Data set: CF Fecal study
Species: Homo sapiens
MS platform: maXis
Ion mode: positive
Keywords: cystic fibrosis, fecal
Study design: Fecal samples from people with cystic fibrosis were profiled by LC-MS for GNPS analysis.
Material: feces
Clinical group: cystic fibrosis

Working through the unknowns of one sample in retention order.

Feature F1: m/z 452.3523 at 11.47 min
strong (>30%): 452.3519 [precursor]
medium (5-30%): 105.0694 [C8H9+] 420.3237 [C29H42NO+ (CH4O lost)] 421.3327 [C29H43NO+•]
weak (<5%): 103.0518 106.0724 107.0499 [C7H7O+] 111.0426 123.1417 125.0584 140.1097 174.0731 174.1118 331.2634 [C22H35O2+ (C8H11N lost)]
Which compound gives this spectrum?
Ion formula probably C30H46NO2+.

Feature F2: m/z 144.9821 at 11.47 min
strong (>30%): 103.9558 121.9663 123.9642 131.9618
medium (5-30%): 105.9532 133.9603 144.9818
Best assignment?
Reads as inorganic or metal-containing ion.

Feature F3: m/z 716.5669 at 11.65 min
strong (>30%): 282.2807 554.5146 [C34H68NO4+ (C6H10O5 lost)] 555.5174 556.5266
medium (5-30%): 256.2643 [C16H34NO+] 264.2684 [C18H34N+] 272.2583 [C16H34NO2+] 283.2822 300.2932 414.2977 536.5028 [C34H66NO3+ (C6H12O6 lost)] 537.5060 538.5081 557.5319
Identity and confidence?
Likely the lipid HexCer 34:1;O3 (C40H77NO9, [M+H]+). This scan alone may not settle the call.

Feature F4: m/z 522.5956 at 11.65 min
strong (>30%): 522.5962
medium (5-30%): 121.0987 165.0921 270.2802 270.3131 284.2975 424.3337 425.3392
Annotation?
Ion formula C36H76N+; adduct and structure open. This scan alone may not settle the call.

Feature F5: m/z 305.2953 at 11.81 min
strong (>30%): 305.2967 [precursor]
medium (5-30%): 109.0755 [C6H9N2+ (C14H28 lost)]
weak (<5%): 219.8679
Annotation?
Ion formula probably C20H37N2+. This scan alone may not settle the call.
Possible structures for C20H36N2 [M+H]+ (probability): 0.34 4-N-tetradecylbenzene-1,4-diamine, CCCCCCCCCCCCCCNc1ccc(N)cc1 | 0.66 not listed

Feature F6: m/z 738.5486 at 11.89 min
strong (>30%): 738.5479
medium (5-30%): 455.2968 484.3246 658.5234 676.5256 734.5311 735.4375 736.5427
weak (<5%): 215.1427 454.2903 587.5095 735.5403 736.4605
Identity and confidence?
Ion formula probably C40H77NNaO9+. This scan alone may not settle the call.

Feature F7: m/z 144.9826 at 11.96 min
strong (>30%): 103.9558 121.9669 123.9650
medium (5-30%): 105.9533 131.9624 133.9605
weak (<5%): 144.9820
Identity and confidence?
Reads as inorganic or metal-containing ion.

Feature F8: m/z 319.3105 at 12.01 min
strong (>30%): 123.0910 [C7H11N2+ (C14H28 lost)] 319.3100 [precursor]
medium (5-30%): 122.0829 [C7H10N2+•] 124.0942 135.0926 [C8H11N2+ (C13H28 lost)] 149.1122 213.1109
weak (<5%): 317.1218
What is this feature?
Tentatively N,N-dimethyl-1-tetradecylpyridin-1-ium-4-amine, CCCCCCCCCCCCCC[n+]1ccc(N(C)C)cc1 or a related isomer (C21H39N2, [M]+). This scan alone may not settle the call.
Possible structures for C21H39N2 [M]+ (probability): 0.68 N,N-dimethyl-1-tetradecylpyridin-1-ium-4-amine, CCCCCCCCCCCCCC[n+]1ccc(N(C)C)cc1 | 0.32 not listed

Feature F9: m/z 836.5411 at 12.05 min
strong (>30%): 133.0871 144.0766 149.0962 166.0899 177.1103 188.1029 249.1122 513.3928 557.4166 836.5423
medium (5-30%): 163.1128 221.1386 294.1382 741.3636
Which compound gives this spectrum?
Small ions: 149.0962 C10H13O+, 144.0766 C5H10N3O2+.

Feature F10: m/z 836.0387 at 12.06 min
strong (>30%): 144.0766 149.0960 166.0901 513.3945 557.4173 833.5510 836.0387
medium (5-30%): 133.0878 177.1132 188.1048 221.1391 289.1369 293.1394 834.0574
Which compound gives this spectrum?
Small ions: 149.0960 C10H13O+, 144.0766 C5H10N3O2+.

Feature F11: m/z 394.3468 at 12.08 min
strong (>30%): 394.3465 [precursor]
medium (5-30%): 134.0965 [C9H12N+] 322.2523 [C23H32N+ (*C(C)(C)c1ccc(Nc2ccc(C(C)(C)CC(C)(C)C)cc2)cc1)]
weak (<5%): 135.1023 150.0252 323.2607 [C23H33N+•] 324.2614 355.2450
What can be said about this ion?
[M+H]+ of C28H43N, probably DODPA, CC(C)(C)CC(C)(C)c1ccc(Nc2ccc(C(C)(C)CC(C)(C)C)cc2)cc1.
Possible structures for C28H43N [M+H]+ (probability): 0.71 DODPA, CC(C)(C)CC(C)(C)c1ccc(Nc2ccc(C(C)(C)CC(C)(C)C)cc2)cc1 | 0.12 CCCCCC(C)(C)c1ccc(Nc2ccc(C(C)(C)CCCCC)cc2)cc1 | 0.04 CCC(C)(C)C(C)(C)c1ccc(Nc2ccc(C(C)(C)C(C)(C)CC)cc2)cc1 | 0.13 not listed

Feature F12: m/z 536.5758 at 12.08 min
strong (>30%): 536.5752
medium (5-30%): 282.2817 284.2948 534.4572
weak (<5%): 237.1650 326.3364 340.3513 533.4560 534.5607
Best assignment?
Ion formula probably C36H74NO+.

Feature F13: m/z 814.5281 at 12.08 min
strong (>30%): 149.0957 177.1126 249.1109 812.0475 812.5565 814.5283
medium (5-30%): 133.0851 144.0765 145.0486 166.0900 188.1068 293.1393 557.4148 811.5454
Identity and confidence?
Small ions: 144.0765 C5H10N3O2+.

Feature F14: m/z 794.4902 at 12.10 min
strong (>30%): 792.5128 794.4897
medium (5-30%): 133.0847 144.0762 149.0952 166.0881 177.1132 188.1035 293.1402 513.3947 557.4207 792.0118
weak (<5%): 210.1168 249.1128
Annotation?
Small ions: 144.0762 C5H10N3O2+.

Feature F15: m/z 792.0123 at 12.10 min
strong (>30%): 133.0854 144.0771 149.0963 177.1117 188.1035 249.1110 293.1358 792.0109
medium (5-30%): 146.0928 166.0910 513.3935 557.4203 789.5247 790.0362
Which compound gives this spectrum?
Small ions: 149.0963 C10H13O+.
